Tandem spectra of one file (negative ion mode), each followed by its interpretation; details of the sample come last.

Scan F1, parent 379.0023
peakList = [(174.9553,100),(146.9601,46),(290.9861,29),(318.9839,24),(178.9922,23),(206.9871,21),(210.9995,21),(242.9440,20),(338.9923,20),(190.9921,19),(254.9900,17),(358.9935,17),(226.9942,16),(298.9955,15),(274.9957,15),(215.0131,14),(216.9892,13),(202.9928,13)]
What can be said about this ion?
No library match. No confident formula. The spectrum may be mixed. Retention 359 s. CE 40.

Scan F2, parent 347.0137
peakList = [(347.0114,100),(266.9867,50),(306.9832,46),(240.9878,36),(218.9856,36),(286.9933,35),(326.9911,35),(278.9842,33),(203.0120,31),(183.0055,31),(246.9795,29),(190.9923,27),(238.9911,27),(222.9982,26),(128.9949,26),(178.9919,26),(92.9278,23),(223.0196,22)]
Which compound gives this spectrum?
Likely metal adduct ion. The spectrum may be mixed. Retention 359 s. CE 40.

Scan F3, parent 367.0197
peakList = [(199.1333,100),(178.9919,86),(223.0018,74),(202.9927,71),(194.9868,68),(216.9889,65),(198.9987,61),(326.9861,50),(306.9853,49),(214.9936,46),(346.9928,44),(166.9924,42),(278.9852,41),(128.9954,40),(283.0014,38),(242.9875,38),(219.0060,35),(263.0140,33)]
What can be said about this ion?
Ion formula probably C12H7N4O10-. Another ion of the same compound would help confirm this. The spectrum may be mixed. Retention 359 s. CE 40.

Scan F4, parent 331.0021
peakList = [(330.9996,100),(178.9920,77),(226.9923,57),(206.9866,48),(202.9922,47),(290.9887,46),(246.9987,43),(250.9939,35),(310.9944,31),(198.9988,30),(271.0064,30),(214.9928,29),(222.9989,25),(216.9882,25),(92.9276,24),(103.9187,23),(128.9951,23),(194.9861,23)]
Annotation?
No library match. No confident formula. Mass differences fit HF to 310.9944. The spectrum may be mixed. Retention 359 s. CE 40.

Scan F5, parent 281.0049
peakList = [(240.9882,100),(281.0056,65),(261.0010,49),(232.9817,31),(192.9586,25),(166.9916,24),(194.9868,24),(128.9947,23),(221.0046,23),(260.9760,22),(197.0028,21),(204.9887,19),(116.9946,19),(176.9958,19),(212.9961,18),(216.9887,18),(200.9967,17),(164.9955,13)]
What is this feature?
Ion formula probably C8H4F7O3-. Another ion of the same compound would help confirm this. The spectrum may be mixed. Retention 359 s. CE 40.
Peaks: 116.9946 C5F3- | 204.9887 C6F7- | 216.9887 C7F7- | 221.0046 C6H3F6O2- | 232.9817 C7F7O- | 281.0056 C8H4F7O3- precursor

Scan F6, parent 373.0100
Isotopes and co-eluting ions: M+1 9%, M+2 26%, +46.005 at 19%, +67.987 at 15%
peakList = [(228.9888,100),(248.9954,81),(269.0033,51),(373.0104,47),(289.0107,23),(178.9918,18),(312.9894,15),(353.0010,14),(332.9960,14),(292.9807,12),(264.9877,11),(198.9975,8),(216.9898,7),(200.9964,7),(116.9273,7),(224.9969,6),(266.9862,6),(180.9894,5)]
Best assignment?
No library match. No confident formula. Mass differences fit HF to 353.0010, C2H4O2 to 312.9894. Retention 360 s. CE 40.

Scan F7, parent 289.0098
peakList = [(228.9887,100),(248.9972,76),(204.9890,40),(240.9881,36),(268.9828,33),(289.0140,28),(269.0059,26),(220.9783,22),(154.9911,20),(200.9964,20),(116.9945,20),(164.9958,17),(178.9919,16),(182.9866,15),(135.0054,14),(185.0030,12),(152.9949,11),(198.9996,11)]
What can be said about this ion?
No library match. No confident formula. Mass differences fit C2H4O2 to 228.9887. The spectrum may be mixed. Retention 360 s. CE 40.

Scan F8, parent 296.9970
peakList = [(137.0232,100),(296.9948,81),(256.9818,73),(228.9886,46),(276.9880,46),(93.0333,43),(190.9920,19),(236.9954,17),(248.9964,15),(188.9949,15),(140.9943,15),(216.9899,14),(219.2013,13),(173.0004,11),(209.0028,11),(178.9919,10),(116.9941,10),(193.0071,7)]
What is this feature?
Composition C8H4F3N2O7-; not identified further. Another ion of the same compound would help confirm this. The spectrum may be mixed. Retention 360 s. CE 40.

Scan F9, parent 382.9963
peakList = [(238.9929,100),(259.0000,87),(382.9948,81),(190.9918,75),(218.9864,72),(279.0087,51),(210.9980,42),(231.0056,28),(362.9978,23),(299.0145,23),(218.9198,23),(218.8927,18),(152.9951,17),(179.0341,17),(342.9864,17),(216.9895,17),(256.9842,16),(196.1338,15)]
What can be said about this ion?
Possibly a dimer of the ion at 190.9918. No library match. Candidate ion formulas, none certain: C9H13N4O7P2S- 0.09. The spectrum may be mixed. Retention 360 s. CE 40.

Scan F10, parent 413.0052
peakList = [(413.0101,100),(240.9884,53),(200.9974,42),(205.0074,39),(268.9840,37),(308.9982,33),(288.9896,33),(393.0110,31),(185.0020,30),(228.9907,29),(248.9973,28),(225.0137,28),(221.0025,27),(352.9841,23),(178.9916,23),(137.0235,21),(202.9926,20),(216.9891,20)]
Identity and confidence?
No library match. Candidate ion formulas, none certain: C17H14ClO8S- 0.13. Mass differences fit C2H4O2 to 352.9841. The spectrum may be mixed. Retention 360 s. CE 40.

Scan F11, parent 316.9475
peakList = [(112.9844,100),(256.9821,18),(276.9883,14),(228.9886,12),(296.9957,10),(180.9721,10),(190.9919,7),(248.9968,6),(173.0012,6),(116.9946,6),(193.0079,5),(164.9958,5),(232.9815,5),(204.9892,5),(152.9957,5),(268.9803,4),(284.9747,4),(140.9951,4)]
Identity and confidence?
Likely salt cluster ion: C5HO6F6Na2-. The spectrum may be mixed. Retention 360 s. CE 40.

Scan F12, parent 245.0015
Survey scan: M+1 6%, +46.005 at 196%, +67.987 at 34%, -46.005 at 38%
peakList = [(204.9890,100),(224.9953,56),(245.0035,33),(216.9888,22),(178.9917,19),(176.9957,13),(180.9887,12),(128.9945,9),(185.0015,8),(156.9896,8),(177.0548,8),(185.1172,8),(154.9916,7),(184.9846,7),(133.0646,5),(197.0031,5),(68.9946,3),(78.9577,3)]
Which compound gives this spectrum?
Ion formula probably C8H3F6O2-. Another ion of the same compound would help confirm this. Retention 361 s. CE 40.

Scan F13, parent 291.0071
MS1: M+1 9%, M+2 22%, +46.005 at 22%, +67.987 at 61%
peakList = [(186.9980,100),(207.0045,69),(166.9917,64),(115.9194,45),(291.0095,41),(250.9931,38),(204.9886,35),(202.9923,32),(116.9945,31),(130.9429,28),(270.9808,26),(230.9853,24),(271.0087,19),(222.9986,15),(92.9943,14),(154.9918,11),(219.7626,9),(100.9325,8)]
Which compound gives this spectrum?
Ion formula probably C7H6F6NaO4-. Another ion of the same compound would help confirm this. Retention 361 s. CE 40.
Peaks: 207.0045 C6H4F4NaO2- | 222.9986 C6H4F4NaO3- | 230.9853 C5H2F6NaO2-

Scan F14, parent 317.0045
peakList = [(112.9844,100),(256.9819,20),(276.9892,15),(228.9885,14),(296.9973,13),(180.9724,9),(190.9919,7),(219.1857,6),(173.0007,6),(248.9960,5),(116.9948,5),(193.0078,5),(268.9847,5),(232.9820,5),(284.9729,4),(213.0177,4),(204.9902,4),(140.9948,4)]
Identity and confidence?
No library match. Candidate ion formulas, none certain: C11H4F3N2O6- 0.65. Assuming C11H4F3N2O6-: fragments: 213.0177 C10H4F3O2-, 204.9902 C5H2FN2O6-, 180.9724 C5F3O4-. The spectrum may be mixed. Retention 361 s. CE 40.

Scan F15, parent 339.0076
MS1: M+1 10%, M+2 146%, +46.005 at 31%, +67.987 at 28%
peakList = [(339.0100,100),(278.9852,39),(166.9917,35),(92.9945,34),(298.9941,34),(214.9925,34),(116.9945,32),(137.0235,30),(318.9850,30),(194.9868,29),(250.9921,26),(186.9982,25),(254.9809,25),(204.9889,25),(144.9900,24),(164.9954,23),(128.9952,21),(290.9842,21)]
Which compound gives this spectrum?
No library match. Candidate ion formulas, none certain: C14H6F3N2O3S- 0.65. Assuming C14H6F3N2O3S-: fragment formulas: 298.9941 C13H6F3O3S-, 137.0235 C7H5O3-, 116.9945 C5F3-, 92.9945 C3F3-. Mass differences fit C2H4O2 to 278.9852. Retention 362 s. CE 40.

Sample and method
Sample origin: Edwardsiella tarda
MS platform: Agilent 6470A
Preparation in this study: Cells grown in M9 with or without Arg for 5 h, quenched in cold methanol, extracted with methanol, dried, redissolved in 80% methanol; Vanquish UHPLC with C18 column, Orbitrap MS, Compound Discoverer.
Material: Bacterial cells
Strain: ATCC 15947
Time: 5 h
Medium: M9 minimal medium
Treatment: exogenous L-arginine
Project: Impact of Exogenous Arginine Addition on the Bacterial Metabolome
